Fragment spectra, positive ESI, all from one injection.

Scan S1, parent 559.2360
large [> 50 %]: 429.1732 [C17H29N6O3S2+ loss of C6H10O3]
medium [10–50 %]: 412.1458 [C17H26N5O3S2+ loss of C6H13NO3] 541.2270 [C23H37N6O5S2+ loss of H2O]
small [≤ 10 %]: 411.1635 430.1758
Which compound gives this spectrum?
Best ion formula, uncertain: C23H39N6O6S2+. Class: Organooxygen compounds. Observed at 76 s.
Possible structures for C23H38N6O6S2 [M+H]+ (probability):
14% CC(=C(CCO)SSCCNC(=O)CCNC(=O)C(O)C(C)(C)CO)N(C=O)Cc1cnc(C)nc1N (in silico)
86% none of these

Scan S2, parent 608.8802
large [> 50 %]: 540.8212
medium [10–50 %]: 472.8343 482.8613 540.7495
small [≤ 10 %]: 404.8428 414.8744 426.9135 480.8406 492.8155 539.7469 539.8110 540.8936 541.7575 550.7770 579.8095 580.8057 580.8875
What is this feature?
Likely inorganic or metal-containing ion. Observed at 44 s.

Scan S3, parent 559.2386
large [> 50 %]: 429.1733 [C17H29N6O3S2+ loss of C6H10O3] 559.2372 [precursor]
medium [10–50 %]: 412.1462 [C17H26N5O3S2+ loss of C6H13NO3] 430.1771 541.2260 [C23H37N6O5S2+ loss of H2O]
small [≤ 10 %]: 122.0692 149.0724 249.1329 263.0863 270.1359 [C10H24NO5S+] 281.1054 308.1086 358.1348 400.2018 411.1617
What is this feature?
Best ion formula, uncertain: C23H39N6O6S2+. Class: Organooxygen compounds. Observed at 82 s.
Possible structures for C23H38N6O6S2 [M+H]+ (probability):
14% CC(=C(CCO)SSCCNC(=O)CCNC(=O)C(O)C(C)(C)CO)N(C=O)Cc1cnc(C)nc1N (in silico)
86% none of these

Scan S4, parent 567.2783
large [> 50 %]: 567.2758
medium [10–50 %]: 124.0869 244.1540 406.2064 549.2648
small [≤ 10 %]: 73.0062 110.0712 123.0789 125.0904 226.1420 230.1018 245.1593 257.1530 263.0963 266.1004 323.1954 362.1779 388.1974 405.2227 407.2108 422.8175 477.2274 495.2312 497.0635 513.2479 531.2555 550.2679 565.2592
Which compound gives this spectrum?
Losses from the precursor: 2 H2O to 531.2555. Small ions: 110.0712 C5H8N3+. No formula scored well. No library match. Observed at 90 s.

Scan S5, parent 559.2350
large [> 50 %]: 429.1732 [C17H29N6O3S2+ loss of C6H10O3]
medium [10–50 %]: 412.1464 [C17H26N5O3S2+ loss of C6H13NO3] 430.1758 541.2253 [C23H37N6O5S2+ loss of H2O]
small [≤ 10 %]: 411.1627 413.1496 542.2263
What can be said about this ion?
Best ion formula, uncertain: C23H39N6O6S2+. Class: Organooxygen compounds. Observed at 47 s.
Possible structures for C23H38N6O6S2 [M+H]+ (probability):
14% CC(=C(CCO)SSCCNC(=O)CCNC(=O)C(O)C(C)(C)CO)N(C=O)Cc1cnc(C)nc1N (in silico)
86% none of these

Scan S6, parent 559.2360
large [> 50 %]: 429.1730 [C17H29N6O3S2+ loss of C6H10O3] 559.2370
medium [10–50 %]: 541.2252 [C23H37N6O5S2+ loss of H2O]
small [≤ 10 %]: 122.0711 [C6H8N3+] 149.0724 167.0928 263.0868 270.1377 281.1046 308.1085 358.1360 400.1992 411.1627 412.1469 [C17H26N5O3S2+ loss of C6H13NO3] 430.1748 542.2314 557.2347
What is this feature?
Best ion formula, uncertain: C23H39N6O6S2+. Class: Organooxygen compounds. Observed at 75 s.
Possible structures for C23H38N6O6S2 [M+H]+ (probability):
14% CC(=C(CCO)SSCCNC(=O)CCNC(=O)C(O)C(C)(C)CO)N(C=O)Cc1cnc(C)nc1N (in silico)
86% none of these

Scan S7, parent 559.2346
large [> 50 %]: 429.1733 [C17H29N6O3S2+ loss of C6H10O3]
medium [10–50 %]: 412.1463 [C17H26N5O3S2+ loss of C6H13NO3] 541.2267 [C23H37N6O5S2+ loss of H2O]
small [≤ 10 %]: 411.1624 430.1753 542.2284
What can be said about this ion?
Best ion formula, uncertain: C23H39N6O6S2+. Class: Organooxygen compounds. Observed at 68 s.
Possible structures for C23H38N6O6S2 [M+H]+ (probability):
14% CC(=C(CCO)SSCCNC(=O)CCNC(=O)C(O)C(C)(C)CO)N(C=O)Cc1cnc(C)nc1N (in silico)
86% none of these

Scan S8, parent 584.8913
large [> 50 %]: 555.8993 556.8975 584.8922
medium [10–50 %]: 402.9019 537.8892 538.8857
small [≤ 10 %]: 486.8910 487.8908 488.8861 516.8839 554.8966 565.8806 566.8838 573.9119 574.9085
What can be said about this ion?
Likely inorganic or metal-containing ion. Observed at 42 s.

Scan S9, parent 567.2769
large [> 50 %]: 549.2653 [C24H41N2O12+ loss of H2O]
medium [10–50 %]: 406.2068 [C18H32NO9+ loss of C6H11NO4] 531.2542 [C24H39N2O11+ loss of 2 H2O] 547.2064 548.2071 550.2693
small [≤ 10 %]: 244.1539 [C12H22NO4+] 263.0960 264.0988 265.0898 388.1958 [C18H30NO8+ loss of C6H13NO5] 407.2111 459.2125 477.2224 [C24H33N2O8+ loss of H10O5] 495.2331 [C24H35N2O9+ loss of H8O4] 513.2448 [C24H37N2O10+ loss of 3 H2O] 532.2592
What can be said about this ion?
Best ion formula, uncertain: C24H43N2O13+. Observed at 76 s.

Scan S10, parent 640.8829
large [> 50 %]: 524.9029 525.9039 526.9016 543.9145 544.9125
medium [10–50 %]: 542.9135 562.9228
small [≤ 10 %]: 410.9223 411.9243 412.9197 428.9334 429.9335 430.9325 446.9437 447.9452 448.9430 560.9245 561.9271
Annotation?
Likely inorganic or metal-containing ion. Observed at 41 s.

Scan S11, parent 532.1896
large [> 50 %]: 268.1038 [C10H14N5O4+] 400.1457 [C15H22N5O8+ loss of C5H8O4]
medium [10–50 %]: 489.1570 [C19H27N3O12+•] 515.1715
small [≤ 10 %]: 411.1254 [C14H23N2O12+ loss of C6H7N3] 429.1358 471.1461 479.1544 495.1626 497.1624 513.1644 513.2445 514.1741
Which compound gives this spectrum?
C20H30N5O12+; most likely C20H29N5O12 as [M+H]+. No structure assigned. Class: Purine nucleosides. A better scan would help confirm this. Observed at 66 s.
Possible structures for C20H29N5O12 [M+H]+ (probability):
8% Nc1ncnc2c1ncn2C1OC(COC2OC(COC3OC(CO)C(O)C3O)C(O)C2O)C(O)C1O
4% Nc1ncnc2c1ncn2C1OC(COC2OC(CO)C(O)C2OC2OC(CO)C(O)C2O)C(O)C1O (in silico)
88% none of these

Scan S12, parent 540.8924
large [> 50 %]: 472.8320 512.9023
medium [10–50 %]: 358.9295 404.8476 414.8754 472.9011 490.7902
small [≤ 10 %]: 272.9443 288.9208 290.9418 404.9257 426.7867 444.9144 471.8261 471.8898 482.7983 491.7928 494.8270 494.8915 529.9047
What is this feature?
Likely inorganic or metal-containing ion. Observed at 43 s.

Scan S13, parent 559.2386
large [> 50 %]: 429.1729 [C17H29N6O3S2+ loss of C6H10O3]
medium [10–50 %]: 412.1461 [C17H26N5O3S2+ loss of C6H13NO3] 541.2266 [C23H37N6O5S2+ loss of H2O]
small [≤ 10 %]: 411.1618 430.1744
What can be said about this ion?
Best ion formula, uncertain: C23H39N6O6S2+. Class: Organooxygen compounds. Observed at 83 s.
Possible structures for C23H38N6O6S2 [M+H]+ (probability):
14% CC(=C(CCO)SSCCNC(=O)CCNC(=O)C(O)C(C)(C)CO)N(C=O)Cc1cnc(C)nc1N (in silico)
86% none of these

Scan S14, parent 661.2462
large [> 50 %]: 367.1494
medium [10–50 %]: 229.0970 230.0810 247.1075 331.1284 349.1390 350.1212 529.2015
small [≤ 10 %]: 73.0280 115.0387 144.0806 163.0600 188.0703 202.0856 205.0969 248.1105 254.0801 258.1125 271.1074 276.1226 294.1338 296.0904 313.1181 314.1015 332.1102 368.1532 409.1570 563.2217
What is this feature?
Losses from the precursor: C5H8O4 to 529.2015. Tentative formulas, best first: C28H41N2O16+ (score 0.14, explains 100%). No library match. Observed at 71 s.

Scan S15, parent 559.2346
large [> 50 %]: 429.1732 [C17H29N6O3S2+ loss of C6H10O3] 559.2371 [precursor]
medium [10–50 %]: 412.1468 [C17H26N5O3S2+ loss of C6H13NO3] 541.2256 [C23H37N6O5S2+ loss of H2O]
small [≤ 10 %]: 122.0709 [C6H8N3+] 124.0852 149.0729 160.0951 167.0912 263.0877 270.1387 [C11H20N5OS+] 281.1062 283.1206 308.1079 358.1364 400.1989 411.1648 430.1729 469.1581 469.6576 557.2208
Best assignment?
Best ion formula, uncertain: C23H39N6O6S2+. Class: Organooxygen compounds. Observed at 67 s.
Possible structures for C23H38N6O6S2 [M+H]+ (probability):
14% CC(=C(CCO)SSCCNC(=O)CCNC(=O)C(O)C(C)(C)CO)N(C=O)Cc1cnc(C)nc1N (in silico)
86% none of these

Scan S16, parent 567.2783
large [> 50 %]: 549.2660 [C24H41N2O12+ loss of H2O]
medium [10–50 %]: 406.2066 [C18H32NO9+ loss of C6H11NO4] 531.2541 [C24H39N2O11+ loss of 2 H2O] 548.1990 550.2711
small [≤ 10 %]: 244.1538 [C12H22NO4+] 263.0977 264.0988 265.0919 388.1950 [C18H30NO8+ loss of C6H13NO5] 407.2085 459.2128 477.2237 495.2343 [C24H35N2O9+ loss of H8O4] 496.2379 513.2416 [C24H37N2O10+ loss of 3 H2O] 532.2574 547.2144
What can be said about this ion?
Best ion formula, uncertain: C24H43N2O13+. Observed at 91 s.

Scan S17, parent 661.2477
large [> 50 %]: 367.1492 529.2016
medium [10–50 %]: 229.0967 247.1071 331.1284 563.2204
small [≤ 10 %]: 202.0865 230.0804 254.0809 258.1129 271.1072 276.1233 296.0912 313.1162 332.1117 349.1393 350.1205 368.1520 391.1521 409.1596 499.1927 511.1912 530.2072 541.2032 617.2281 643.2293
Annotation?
Tentative formulas, best first: C27H42N4O13P+ (score 0.20, explains 95%). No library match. Observed at 79 s.

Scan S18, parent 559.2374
large [> 50 %]: 429.1729 [C17H29N6O3S2+ loss of C6H10O3] 559.2375 [precursor]
medium [10–50 %]: 412.1479 430.1744 541.2272 [C23H37N6O5S2+ loss of H2O]
small [≤ 10 %]: 122.0711 [C6H8N3+] 142.8762 149.0743 167.0922 [C7H11N4O+] 249.1344 263.0890 270.1377 281.1062 334.1339 400.2028 411.1602 440.0597 461.1817 542.2293
Annotation?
Best ion formula, uncertain: C23H39N6O6S2+. Class: Organooxygen compounds. Observed at 90 s.
Possible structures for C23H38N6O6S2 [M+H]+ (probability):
14% CC(=C(CCO)SSCCNC(=O)CCNC(=O)C(O)C(C)(C)CO)N(C=O)Cc1cnc(C)nc1N (in silico)
86% none of these

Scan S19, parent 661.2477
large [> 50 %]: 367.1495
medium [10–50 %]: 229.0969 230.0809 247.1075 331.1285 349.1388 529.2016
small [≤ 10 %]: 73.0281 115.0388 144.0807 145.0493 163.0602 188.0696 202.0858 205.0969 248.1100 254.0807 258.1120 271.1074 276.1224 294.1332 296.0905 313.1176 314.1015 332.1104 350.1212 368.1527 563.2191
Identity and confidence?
Tentative formulas, best first: C27H42N4O13P+ (score 0.26, explains 100%). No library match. Observed at 79 s.

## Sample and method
Sample origin: Ostreopsis
Mass spectrometer: LTQ Orbitrap Elite
Study design: Non-targeted LC-MS/MS of the exometabolome of an Ostreopsis dinoflagellate culture. Supernatant was extracted on PPL cartridges at pH 2 and pH 8 and compared with blanks and a palytoxin standard.
Sample: material: culture supernatant; extract: PPL solid phase extraction at pH 8; method: HCD 25 fragmentation
Data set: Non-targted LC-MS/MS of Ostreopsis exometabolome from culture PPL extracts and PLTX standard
Tags: Ostreopsis, DOM, exometabolome
